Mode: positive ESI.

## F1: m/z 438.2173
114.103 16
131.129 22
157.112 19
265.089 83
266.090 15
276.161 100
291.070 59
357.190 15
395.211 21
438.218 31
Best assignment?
Precursor loses HNCO to 395.211, C6H10O5 to 276.161. By mass alone: 131.129 C5H15N4+. It comes off at 3.1 min.

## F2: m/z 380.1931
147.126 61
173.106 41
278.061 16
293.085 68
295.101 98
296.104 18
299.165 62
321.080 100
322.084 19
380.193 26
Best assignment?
Not annotated. It comes off at 3.1 min.

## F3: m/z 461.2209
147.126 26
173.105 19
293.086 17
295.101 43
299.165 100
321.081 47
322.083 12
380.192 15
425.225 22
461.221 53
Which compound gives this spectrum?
Precursor loses C6H10O5 to 299.165. It comes off at 3.1 min.

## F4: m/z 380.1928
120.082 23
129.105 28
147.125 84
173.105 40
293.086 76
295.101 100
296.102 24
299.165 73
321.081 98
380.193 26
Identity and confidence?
By mass alone: 147.125 C5H15N4O+. It comes off at 3.1 min.

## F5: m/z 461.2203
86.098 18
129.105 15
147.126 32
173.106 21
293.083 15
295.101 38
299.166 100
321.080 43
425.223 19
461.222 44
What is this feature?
Precursor loses C6H10O5 to 299.166. By mass alone: 86.098 C5H12N+. It comes off at 3.1 min.

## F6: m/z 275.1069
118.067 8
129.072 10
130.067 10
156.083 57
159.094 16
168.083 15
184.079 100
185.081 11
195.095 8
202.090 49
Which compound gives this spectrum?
Ranked ion formulas (unconfirmed): C11H19N2O4S+ (score 0.76, explains 97%). The first would be C11H18N2O4S as [M+H]+. Assuming C11H19N2O4S+: peaks explained: 202.090 C9H16NO2S+, 195.095 C10H15N2S+, 184.079 C9H14NOS+, 168.083 C9H14NS+, 159.094 C7H15N2S+, 156.083 C8H14NS+, 130.067 C6H12NS+, 129.072 C7H13S+, 118.067 C5H12NS+. It comes off at 3.1 min.

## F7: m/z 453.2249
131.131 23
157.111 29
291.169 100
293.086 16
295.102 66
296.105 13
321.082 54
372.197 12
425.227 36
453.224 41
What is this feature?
Precursor loses CO to 425.227, C6H10O5 to 291.169. It comes off at 3.2 min.

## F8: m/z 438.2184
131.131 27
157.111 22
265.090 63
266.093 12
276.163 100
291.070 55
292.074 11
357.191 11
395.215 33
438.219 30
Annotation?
Precursor loses HNCO to 395.215, C6H10O5 to 276.163. It comes off at 3.2 min.

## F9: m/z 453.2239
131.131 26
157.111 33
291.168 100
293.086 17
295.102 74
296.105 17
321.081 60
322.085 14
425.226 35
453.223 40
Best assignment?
Precursor loses CO to 425.226, C6H10O5 to 291.168. It comes off at 3.2 min.

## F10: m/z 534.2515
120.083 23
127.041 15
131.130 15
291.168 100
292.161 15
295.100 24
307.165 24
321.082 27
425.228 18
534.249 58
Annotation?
By mass alone: 131.130 C5H15N4+. It comes off at 3.2 min.

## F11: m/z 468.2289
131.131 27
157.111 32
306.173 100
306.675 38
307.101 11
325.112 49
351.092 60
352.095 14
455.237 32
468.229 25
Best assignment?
Precursor loses C6H10O5 to 306.173. It comes off at 3.2 min.

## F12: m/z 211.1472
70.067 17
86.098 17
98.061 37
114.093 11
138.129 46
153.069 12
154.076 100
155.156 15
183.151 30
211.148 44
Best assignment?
Precursor loses CO to 183.151. By mass alone: 138.129 C9H16N+, 114.093 C6H12NO+, 98.061 C5H8NO+, 86.098 C5H12N+. It comes off at 3.2 min.

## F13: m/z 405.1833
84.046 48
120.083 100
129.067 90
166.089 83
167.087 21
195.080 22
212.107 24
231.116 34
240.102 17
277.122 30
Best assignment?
Ranked ion formulas (unconfirmed): C21H29N2O4S+ (score 0.11, explains 97%). By mass alone: 84.046 C4H6NO+. It comes off at 3.2 min.

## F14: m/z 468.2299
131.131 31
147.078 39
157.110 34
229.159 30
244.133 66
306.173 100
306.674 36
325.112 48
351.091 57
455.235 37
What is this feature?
By mass alone: 131.131 C5H15N4+. It comes off at 3.3 min.

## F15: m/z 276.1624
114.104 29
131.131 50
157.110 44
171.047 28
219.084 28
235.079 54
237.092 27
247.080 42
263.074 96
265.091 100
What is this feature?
No confident match or formula. It comes off at 3.3 min.

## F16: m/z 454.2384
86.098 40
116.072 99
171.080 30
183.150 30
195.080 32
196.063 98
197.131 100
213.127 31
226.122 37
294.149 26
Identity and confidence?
By mass alone: 86.098 C5H12N+. It comes off at 3.3 min.

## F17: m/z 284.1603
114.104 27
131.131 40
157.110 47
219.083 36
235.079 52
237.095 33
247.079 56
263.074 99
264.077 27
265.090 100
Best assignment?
Not annotated. It comes off at 3.3 min.

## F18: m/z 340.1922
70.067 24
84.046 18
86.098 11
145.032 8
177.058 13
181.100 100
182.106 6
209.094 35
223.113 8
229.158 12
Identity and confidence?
By mass alone: 86.098 C5H12N+, 84.046 C4H6NO+. It comes off at 3.3 min.

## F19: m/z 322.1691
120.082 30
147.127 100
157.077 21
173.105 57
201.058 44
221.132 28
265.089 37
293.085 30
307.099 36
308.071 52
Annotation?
Not annotated. It comes off at 3.4 min.

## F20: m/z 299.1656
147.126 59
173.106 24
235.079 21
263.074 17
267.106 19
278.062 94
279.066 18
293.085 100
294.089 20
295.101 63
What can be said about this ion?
No confident match or formula. It comes off at 3.4 min.

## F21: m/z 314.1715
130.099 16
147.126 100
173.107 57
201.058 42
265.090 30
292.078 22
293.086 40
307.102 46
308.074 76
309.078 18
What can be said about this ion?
Not annotated. It comes off at 3.4 min.

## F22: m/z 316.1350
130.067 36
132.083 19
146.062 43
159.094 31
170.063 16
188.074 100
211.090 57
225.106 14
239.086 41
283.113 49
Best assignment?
Ranked ion formulas (unconfirmed): C13H22N3O4S+ (score 0.09, explains 85%). It comes off at 3.6 min.

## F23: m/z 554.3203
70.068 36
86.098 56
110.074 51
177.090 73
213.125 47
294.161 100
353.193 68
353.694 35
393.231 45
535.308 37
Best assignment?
By mass alone: 86.098 C5H12N+. It comes off at 3.8 min.

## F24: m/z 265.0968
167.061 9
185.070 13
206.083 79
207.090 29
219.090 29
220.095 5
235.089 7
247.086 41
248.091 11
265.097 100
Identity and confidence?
[M+H]+ of C16H12N2O2, probably Perlolyrine, OCc1ccc(-c2nccc3c2[nH]c2ccccc23)o1. It comes off at 4.0 min.
Fragment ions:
  167.061 = C11H7N2+ (*c1nccc2c1[nH]c1ccccc12)
  185.070 = C11H9N2O+ (C5H4O lost)
  207.090 = C14H11N2+ (C2H2O2 lost)
  219.090 = C15H11N2+ (CH2O2 lost)
  235.089 = C15H11N2O+ (CH2O lost)
  247.086 = C16H11N2O+ (H2O lost)
  265.097 = C16H13N2O2+ precursor
Chance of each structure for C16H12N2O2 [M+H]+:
  Perlolyrine, OCc1ccc(-c2nccc3c2[nH]c2ccccc23)o1: 0.74
  not listed: 0.26

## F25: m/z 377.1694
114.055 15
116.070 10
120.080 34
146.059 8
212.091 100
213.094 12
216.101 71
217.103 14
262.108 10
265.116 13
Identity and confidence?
Best ion formula, uncertain: C19H25N2O6+. It comes off at 4.1 min.
Fragment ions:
  114.055 = C5H8NO2+
  116.070 = C5H10NO2+
  120.080 = C8H10N+
  146.059 = C9H8NO+
  212.091 = C10H14NO4+
  216.101 = C13H14NO2+
  262.108 = C14H16NO4+
  265.116 = C13H17N2O4+

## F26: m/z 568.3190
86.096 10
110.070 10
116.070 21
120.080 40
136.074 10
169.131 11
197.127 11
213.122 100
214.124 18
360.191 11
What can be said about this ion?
By mass alone: 116.070 C5H10NO2+, 86.096 C5H12N+. It comes off at 4.1 min.

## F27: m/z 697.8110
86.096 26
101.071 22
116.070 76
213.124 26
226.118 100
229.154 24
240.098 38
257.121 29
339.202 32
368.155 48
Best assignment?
By mass alone: 116.070 C5H10NO2+, 101.071 C4H9N2O+, 86.096 C5H12N+. It comes off at 4.2 min.

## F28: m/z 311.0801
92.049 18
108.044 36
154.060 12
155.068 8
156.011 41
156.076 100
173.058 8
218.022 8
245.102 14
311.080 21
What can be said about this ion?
[M+H]+ of C12H14N4O4S, probably Sulfadimethoxine, COc1cc(NS(=O)(=O)c2ccc(N)cc2)nc(OC)n1. Likely class: Benzene and substituted derivatives. It comes off at 4.4 min.
Fragment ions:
  92.049 = C6H6N+ (*c1ccc(N)cc1)
  108.044 = C6H6NO+
  154.060 = C6H8N3O2+ (*Nc1cc(OC)nc(OC)n1)
  156.011 = C6H6NO2S+ (*S(=O)(=O)c1ccc(N)cc1)
  156.076 = C6H10N3O2+ (*Nc1cc(OC)nc(OC)n1)
  218.022 = C6H8N3O4S+ (*S(=O)(=O)Nc1cc(OC)nc(OC)n1)
  245.102 = C12H13N4O2+ (H2O2S lost)
  311.080 = C12H15N4O4S+ precursor
Chance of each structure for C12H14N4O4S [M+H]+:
  Sulfadimethoxine, COc1cc(NS(=O)(=O)c2ccc(N)cc2)nc(OC)n1: 0.79
  sulphamoprine, COc1cc(OC)nc(NS(=O)(=O)c2ccc(N)cc2)n1: 0.09
  Sulfadoxine, COc1ncnc(NS(=O)(=O)c2ccc(N)cc2)c1OC: 0.05
  not listed: 0.07

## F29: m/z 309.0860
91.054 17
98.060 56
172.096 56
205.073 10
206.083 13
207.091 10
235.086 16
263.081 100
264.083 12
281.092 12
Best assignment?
[M+H]+ of C17H12N2O4, probably Flazin, O=C(O)c1cc2c([nH]c3ccccc32)c(-c2ccc(CO)o2)n1. Likely class: Harmala alkaloids. A better scan would help confirm this. It comes off at 4.6 min.
Fragment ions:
  91.054 = C7H7+
  207.091 = C14H11N2+
  235.086 = C15H11N2O+ (C2H2O3 lost)
  263.081 = C16H11N2O2+ (CH2O2 lost)
  281.092 = C16H13N2O3+ (CO lost)
Chance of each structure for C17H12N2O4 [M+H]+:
  Flazin, O=C(O)c1cc2c([nH]c3ccccc32)c(-c2ccc(CO)o2)n1: 0.77
  not listed: 0.23

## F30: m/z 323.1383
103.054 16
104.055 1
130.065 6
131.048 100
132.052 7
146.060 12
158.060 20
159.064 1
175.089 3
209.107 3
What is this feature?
[M+H]+ of C19H18N2O3; best candidate, uncertain: O=C(C=Cc1ccccc1)NCCC1(O)C(=O)Nc2ccccc21. It comes off at 4.6 min.
Fragment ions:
  103.054 = C8H7+
  130.065 = C9H8N+
  131.048 = C9H7O+
  146.060 = C9H8NO+
  158.060 = C10H8NO+
Chance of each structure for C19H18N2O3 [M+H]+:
  O=C(C=Cc1ccccc1)NCCC1(O)C(=O)Nc2ccccc21: 0.68
  not listed: 0.32

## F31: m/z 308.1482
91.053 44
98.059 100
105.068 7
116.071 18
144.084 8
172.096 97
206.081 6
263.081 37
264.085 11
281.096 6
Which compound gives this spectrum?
Best ion formula, uncertain: C16H22NO5+. It comes off at 4.7 min.
Fragment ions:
  91.053 = C7H7+
  98.059 = C5H8NO+
  105.068 = C8H9+
  116.071 = C5H10NO2+
  172.096 = C8H14NO3+
  206.081 = C11H12NO3+

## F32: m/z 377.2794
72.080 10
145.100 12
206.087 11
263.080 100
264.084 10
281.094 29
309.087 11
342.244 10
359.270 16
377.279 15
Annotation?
Best ion formula, uncertain: C22H37N2O3+. A better scan would help confirm this. Much of the strong signal is not assigned to this ion. It comes off at 5.1 min.

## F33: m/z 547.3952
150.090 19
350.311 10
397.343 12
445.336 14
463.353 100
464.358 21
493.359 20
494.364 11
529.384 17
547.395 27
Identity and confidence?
Likely formula C28H54N2O8 ([M+H]+, ion C28H55N2O8+). It comes off at 5.2 min.
Fragment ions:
  397.343 = C23H45N2O3+
  463.353 = C27H47N2O4+ (CH8O4 lost)
  494.364 = C25H52NO8+ (C3H3N lost)
  529.384 = C28H53N2O7+ (H2O lost)
  547.395 = C28H55N2O8+ precursor

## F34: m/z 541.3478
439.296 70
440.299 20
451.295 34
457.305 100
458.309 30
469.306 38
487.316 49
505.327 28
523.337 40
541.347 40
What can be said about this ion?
Likely formula C28H48N2O8 ([M+H]+, ion C28H49N2O8+). It comes off at 5.2 min.
Fragment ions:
  439.296 = C27H39N2O3+
  451.295 = C28H39N2O3+ (H10O5 lost)
  457.305 = C27H41N2O4+ (CH8O4 lost)
  469.306 = C28H41N2O4+ (H8O4 lost)
  487.316 = C28H43N2O5+ (3 H2O lost)
  505.327 = C28H45N2O6+ (2 H2O lost)
  523.337 = C28H47N2O7+ (H2O lost)
  541.347 = C28H49N2O8+ precursor

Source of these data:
Source given for the study: food metagenome
Mass spectrometer: maXis
Study design: A survey of commercially available and homemade beverages (beer, wine, spirits, coffee, tea, milk, juices, soda, kombucha) profiled by untargeted LC-MS/MS for a global foodomics reference. Samples are different beverage types without designed replicates or interventions.
Run details: beverage category: wheat beer; material: berliner weisse beer; method: C18 RP-UHPLC, positive mode, Bruker maXis Impact; extract: ethanol extraction
Project: GFOP beverage
